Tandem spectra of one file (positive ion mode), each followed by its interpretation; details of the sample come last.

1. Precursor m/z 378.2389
70.0654:124[C4H8N+] 72.0811:460[C4H10N+] 86.0966:999[C5H12N+] 110.0713:51[C5H8N3+] 120.0809:752[C8H10N+] 121.0650:43[C8H9O+] 166.0866:42[C9H12NO2+] 185.1650:412[C10H21N2O+] 213.1599:134[C11H21N2O2+] 219.1491:70[C13H19N2O+] 231.1712:48[C11H23N2O3+] 233.1652:353[C14H21N2O+] 261.1595:108[C15H21N2O2+] 279.1711:45[C15H23N2O3+ (loss of C5H9NO)]
Annotation: Tentatively Val-Ile-Phe, CCC(C)C(NC(=O)C(N)C(C)C)C(=O)NC(Cc1ccccc1)C(=O)O or a related isomer (C20H31N3O4, [M+H]+). Estimated probability 0.52. tR 186 s.
Ranked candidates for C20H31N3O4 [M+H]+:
Val-Leu-Phe, CC(C)CC(NC(=O)C(N)C(C)C)C(=O)NC(Cc1ccccc1)C(=O)O: 0.19
Val-Ile-Phe, CCC(C)C(NC(=O)C(N)C(C)C)C(=O)NC(Cc1ccccc1)C(=O)O: 0.08
not listed: 0.73

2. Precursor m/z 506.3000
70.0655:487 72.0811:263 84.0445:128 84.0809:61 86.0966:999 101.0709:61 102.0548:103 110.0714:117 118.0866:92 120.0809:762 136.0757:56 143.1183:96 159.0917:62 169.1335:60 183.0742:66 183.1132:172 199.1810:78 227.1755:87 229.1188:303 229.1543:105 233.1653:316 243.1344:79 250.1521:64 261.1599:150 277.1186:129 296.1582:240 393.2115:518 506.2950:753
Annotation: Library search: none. No confident formula. Fragments with one fitting formula: 169.1335 C9H17N2O+, 159.0917 C10H11N2+, 143.1183 C7H15N2O+, 136.0757 C8H10NO+, 120.0809 C8H10N+, 118.0866 C5H12NO2+, 110.0714 C5H8N3+, 102.0548 C4H8NO2+, 101.0709 C4H9N2O+, 86.0966 C5H12N+, 84.0809 C5H10N+, 84.0445 C4H6NO+, 72.0811 C4H10N+, 70.0655 C4H8N+. Possible markers: 120.0809 (phenylalanine immonium), 86.0966 (leucine or isoleucine immonium), 70.0655 (proline immonium). tR 185 s.

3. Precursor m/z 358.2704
70.0655:64[C4H8N+] 86.0966:999[C5H12N+] 199.1806:432[C11H23N2O+] 227.1756:119[C12H23N2O2+] 245.1858:41[C12H25N2O3+]
Annotation: Likely formula C18H35N3O4 ([M+H]+, ion C18H36N3O4+). Estimated probability 0.99. tR 186 s.
Ranked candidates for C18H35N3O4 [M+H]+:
Leu-leu-leu, CC(C)CC(N)C(=O)NC(CC(C)C)C(=O)NC(CC(C)C)C(=O)O: 0.15
Ile-Ile-Ile, CCC(C)C(N)C(=O)NC(C(=O)NC(C(=O)O)C(C)CC)C(C)CC: 0.04
not listed: 0.81

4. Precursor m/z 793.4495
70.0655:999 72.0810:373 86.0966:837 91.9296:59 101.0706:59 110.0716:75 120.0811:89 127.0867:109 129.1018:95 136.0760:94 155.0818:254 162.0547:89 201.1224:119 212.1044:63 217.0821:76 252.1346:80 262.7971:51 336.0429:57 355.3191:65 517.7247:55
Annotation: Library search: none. No confident formula. Fragments with one fitting formula: 155.0818 C7H11N2O2+, 136.0760 C8H10NO+, 127.0867 C6H11N2O+, 120.0811 C8H10N+, 110.0716 C5H8N3+, 101.0706 C4H9N2O+, 86.0966 C5H12N+, 72.0810 C4H10N+, 70.0655 C4H8N+. Possible markers: 86.0966 (leucine or isoleucine immonium), 70.0655 (proline immonium). tR 188 s.

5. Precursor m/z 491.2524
56.0500:58[C3H6N+] 70.0654:999[C4H8N+] 72.0810:130[C4H10N+] 84.0446:50[C4H6NO+] 86.0965:571[C5H12N+] 104.0529:189 110.0714:54[C5H8N3+] 116.0706:48[C5H10NO2+] 120.0808:219[C8H10N+] 132.1020:46[C6H14NO2+] 136.0761:41[C8H10NO+] 155.1183:53[C8H15N2O+] 172.1157:130 183.1129:62[C9H15N2O2+] 200.1391:126[C9H18N3O2+] 201.1233:54[C9H17N2O3+] 217.1370:246 229.1546:381[C11H21N2O3+] 235.1067:56 245.1313:75 247.1281:78[C10H19N2O5+] 263.1390:324[C14H19N2O3+] 264.1419:72
Annotation: Ion formula probably C24H35N4O7+. This scan alone may not settle the call. Estimated probability 0.66. tR 190 s.

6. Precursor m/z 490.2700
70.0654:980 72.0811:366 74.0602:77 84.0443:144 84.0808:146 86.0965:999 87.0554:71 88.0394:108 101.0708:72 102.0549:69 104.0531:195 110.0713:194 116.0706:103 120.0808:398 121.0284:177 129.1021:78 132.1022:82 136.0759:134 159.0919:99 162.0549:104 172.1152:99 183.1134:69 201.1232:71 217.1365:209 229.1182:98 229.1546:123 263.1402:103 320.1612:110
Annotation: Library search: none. Tentative formulas, best first: C29H36N3O4+ (score 0.33, explains 87%); C21H40N5O6S+ (score 0.10, explains 100%). Fragments with one fitting formula: 159.0919 C10H11N2+, 136.0759 C8H10NO+, 132.1022 C6H14NO2+, 129.1021 C6H13N2O+, 120.0808 C8H10N+, 116.0706 C5H10NO2+, 110.0713 C5H8N3+, 102.0549 C4H8NO2+, 101.0708 C4H9N2O+, 88.0394 C3H6NO2+, 87.0554 C3H7N2O+, 86.0965 C5H12N+, 84.0808 C5H10N+, 84.0443 C4H6NO+, 74.0602 C3H8NO+, 72.0811 C4H10N+, 70.0654 C4H8N+. Possible markers: 120.0808 (phenylalanine immonium), 110.0713 (histidine immonium), 86.0965 (leucine or isoleucine immonium). tR 189 s.

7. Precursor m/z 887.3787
70.0655:196[C4H8N+] 86.0966:338[C5H12N+] 120.0808:999[C8H10N+] 201.1222:78 205.0978:55[C11H13N2O2+] 207.1129:283[C11H15N2O2+] 217.0972:82[C12H13N2O2+] 217.1186:66[C9H17N2O4+] 235.1078:172[C12H15N2O3+] 263.1027:200[C13H15N2O4+] 320.1254:98 332.1244:142 350.1336:70
Annotation: Ion formula probably C40H55N8O15+. Estimated probability 0.89. tR 189 s.

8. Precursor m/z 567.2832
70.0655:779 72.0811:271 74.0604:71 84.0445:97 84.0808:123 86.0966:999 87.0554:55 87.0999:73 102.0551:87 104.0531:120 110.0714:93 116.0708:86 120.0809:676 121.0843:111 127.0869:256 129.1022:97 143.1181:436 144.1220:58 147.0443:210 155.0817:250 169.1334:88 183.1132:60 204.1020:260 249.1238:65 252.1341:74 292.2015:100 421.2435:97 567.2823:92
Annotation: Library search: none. No confident formula. Fragments with one fitting formula: 169.1334 C9H17N2O+, 155.0817 C7H11N2O2+, 143.1181 C7H15N2O+, 129.1022 C6H13N2O+, 127.0869 C6H11N2O+, 120.0809 C8H10N+, 116.0708 C5H10NO2+, 110.0714 C5H8N3+, 102.0551 C4H8NO2+, 87.0554 C3H7N2O+, 86.0966 C5H12N+, 84.0808 C5H10N+, 84.0445 C4H6NO+, 74.0604 C3H8NO+, 72.0811 C4H10N+, 70.0655 C4H8N+. Possible markers: 120.0809 (phenylalanine immonium), 86.0966 (leucine or isoleucine immonium), 70.0655 (proline immonium). tR 186 s.

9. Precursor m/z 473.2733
70.0654:795[C4H8N+] 72.0810:130[C4H10N+] 86.0965:999[C5H12N+] 87.0997:43 104.0528:60 120.0807:121[C8H10N+] 132.1020:60[C6H14NO2+] 172.1154:87 183.1126:49[C9H15N2O2+] 183.1489:49[C10H19N2O+] 185.1649:62[C10H21N2O+] 197.1287:53[C10H17N2O2+] 199.1805:154[C11H23N2O+] 200.1394:88[C9H18N3O2+] 201.1234:71[C9H17N2O3+] 217.1371:141 227.1758:71[C12H23N2O2+] 228.1341:93[C10H18N3O3+] 229.1180:56[C10H17N2O4+] 229.1548:975[C11H21N2O3+] 230.1585:47 243.1338:65[C11H19N2O4+] 247.1285:59[C10H19N2O5+]
Annotation: Likely formula C25H36N4O5 ([M+H]+, ion C25H37N4O5+). Estimated probability 0.86. tR 188 s.
Ranked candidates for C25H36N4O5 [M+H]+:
CCC(C)C(NC(=O)C1CCCN1C(=O)C(Cc1ccccc1)NC(=O)C1CCCN1)C(=O)O (in silico): 0.16
CC(C)CC(NC(=O)C1CCCN1C(=O)C(Cc1ccccc1)NC(=O)C1CCCN1)C(=O)O (in silico): 0.05
not listed: 0.79

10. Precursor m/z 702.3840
70.0655:999[C4H8N+] 72.0811:451[C4H10N+] 74.0603:140[C3H8NO+] 84.0445:134[C4H6NO+] 84.0809:84[C5H10N+] 86.0965:823[C5H12N+] 102.0551:90[C4H8NO2+] 110.0715:41[C5H8N3+] 116.0706:146[C5H10NO2+] 120.0810:222[C8H10N+] 129.1028:49[C6H13N2O+] 130.0500:42[C5H8NO3+] 133.0605:42[C4H9N2O3+] 136.0757:153[C8H10NO+] 162.0551:240[C9H8NO2+] 183.1127:83[C9H15N2O2+] 183.1492:103[C10H19N2O+] 187.1443:139[C9H19N2O2+] 200.1395:290[C9H18N3O2+] 215.1393:173[C10H19N2O3+] 228.1340:186[C10H18N3O3+] 233.1284:500[C13H17N2O2+] 243.1343:90[C11H19N2O4+] 261.1224:434[C12H15N5O2+•] 271.1409:98[C11H19N4O4+] 279.1337:41[C14H19N2O4+] 327.2041:130 376.1858:176
Annotation: Ion formula probably C34H52N7O9+. This ion alone may not settle the call. Estimated probability 0.63. tR 188 s.

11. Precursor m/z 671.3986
70.0654:999[C4H8N+] 72.0810:286[C4H10N+] 84.0447:93[C4H6NO+] 84.0810:47[C5H10N+] 86.0965:599[C5H12N+] 102.0548:42[C4H8NO2+] 110.0716:51[C5H8N3+] 120.0810:231[C8H10N+] 136.0759:43[C8H10NO+] 171.1132:90[C8H15N2O2+] 185.1650:153[C10H21N2O+] 199.1077:350[C9H15N2O3+] 213.1594:163[C11H21N2O2+] 215.1389:86[C10H19N2O3+] 227.1021:246[C10H15N2O4+] 243.1344:136[C11H19N2O4+] 249.1236:49[C13H17N2O3+] 358.1982:408[C16H28N3O6+] 359.2012:46 459.2469:86
Annotation: Likely formula C31H54N6O10 ([M+H]+, ion C31H55N6O10+). Estimated probability 0.81. tR 189 s.

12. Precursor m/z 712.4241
70.0655:982[C4H8N+] 72.0812:70[C4H10N+] 84.0444:55[C4H6NO+] 86.0966:516[C5H12N+] 90.0550:80[C3H8NO2+] 102.0550:86[C4H8NO2+] 120.0807:50[C8H10N+] 127.0868:149[C6H11N2O+] 155.0817:792[C7H11N2O2+] 187.0714:64[C7H11N2O4+] 197.1285:76[C10H17N2O2+] 199.1809:78[C11H23N2O+] 203.1392:91[C9H19N2O3+] 215.1393:74[C10H19N2O3+] 243.1356:78[C12H15N6+] 256.1292:149[C11H18N3O4+] 284.1241:999[C12H18N3O5+] 285.1267:55 300.1552:92[C13H22N3O5+] 369.2133:101 397.2086:313 486.2564:706[C21H36N5O8+] 487.2601:63
Annotation: Likely formula C33H57N7O10 ([M+H]+, ion C33H58N7O10+). Estimated probability 0.86. tR 185 s.

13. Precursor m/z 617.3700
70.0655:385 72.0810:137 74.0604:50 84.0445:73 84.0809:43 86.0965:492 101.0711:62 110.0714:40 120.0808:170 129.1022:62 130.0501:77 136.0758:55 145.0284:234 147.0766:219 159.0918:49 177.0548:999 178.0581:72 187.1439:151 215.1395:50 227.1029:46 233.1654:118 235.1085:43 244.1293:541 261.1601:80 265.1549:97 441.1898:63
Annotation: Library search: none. Tentative formulas, best first: C36H49N4O5+ (score 0.14, explains 97%). Fragments with one fitting formula: 147.0766 C5H11N2O3+, 136.0758 C8H10NO+, 130.0501 C5H8NO3+, 129.1022 C6H13N2O+, 120.0808 C8H10N+, 101.0711 C4H9N2O+, 86.0965 C5H12N+, 84.0445 C4H6NO+, 72.0810 C4H10N+, 70.0655 C4H8N+. Possible markers: 120.0808 (phenylalanine immonium), 86.0965 (leucine or isoleucine immonium), 70.0655 (proline immonium). tR 189 s.

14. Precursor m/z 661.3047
56.0500:60[C3H6N+] 70.0655:765[C4H8N+] 72.0811:264[C4H10N+] 74.0604:67[C3H8NO+] 84.0445:213[C4H6NO+] 84.0810:135[C5H10N+] 86.0966:999[C5H12N+] 102.0551:43[C4H8NO2+] 110.0713:130[C5H8N3+] 120.0810:200[C8H10N+] 129.1022:73[C6H13N2O+] 132.0809:50[C9H10N+] 136.0760:134[C8H10NO+] 143.1180:43[C7H15N2O+] 150.0581:48 159.0919:376[C10H11N2+] 187.1436:44[C9H19N2O2+] 201.1239:49[C9H17N2O3+] 356.1616:53 358.1739:44[C17H25N3NaO4+] 617.2793:49[C28H42N4NaO10+ (loss of C2H4O)] 661.3047:161[C30H46N4NaO11+ (precursor)]
Annotation: Likely formula C30H46N4O11 ([M+Na]+, ion C30H46N4NaO11+). This scan alone may not settle the call. Estimated probability 0.80. tR 186 s.
Ranked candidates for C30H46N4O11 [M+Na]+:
CC(C)CC(NC(=O)C(NCC(=O)C(O)C(O)C(O)CO)C(C)O)C(=O)NC(Cc1ccccc1)C(=O)N1CCCC1C(=O)O (in silico): 0.07
CC(C)CC(NC(=O)C1CCCN1C(=O)C(NCC(=O)C(O)C(O)C(O)CO)C(C)O)C(=O)NC(Cc1ccccc1)C(=O)O (in silico): 0.05
not listed: 0.88

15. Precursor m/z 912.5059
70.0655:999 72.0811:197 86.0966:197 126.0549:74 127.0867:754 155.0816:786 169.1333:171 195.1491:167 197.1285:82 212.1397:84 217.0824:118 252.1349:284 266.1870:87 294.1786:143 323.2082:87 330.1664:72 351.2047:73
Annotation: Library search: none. No confident formula. Fragments with one fitting formula: 155.0816 C7H11N2O2+, 127.0867 C6H11N2O+, 126.0549 C6H8NO2+, 86.0966 C5H12N+, 72.0811 C4H10N+, 70.0655 C4H8N+. Possible markers: 86.0966 (leucine or isoleucine immonium), 70.0655 (proline immonium). tR 187 s.

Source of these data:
Organism or sample type: Mus musculus
MS platform: Q Exactive
Preparation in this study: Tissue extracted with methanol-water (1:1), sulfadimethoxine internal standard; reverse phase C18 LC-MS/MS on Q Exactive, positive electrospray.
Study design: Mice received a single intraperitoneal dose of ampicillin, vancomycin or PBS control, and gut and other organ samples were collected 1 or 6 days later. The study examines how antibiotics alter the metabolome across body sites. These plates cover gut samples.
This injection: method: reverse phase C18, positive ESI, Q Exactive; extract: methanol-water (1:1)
Project: ABX 3D Mouse Plates 1-16
MassIVE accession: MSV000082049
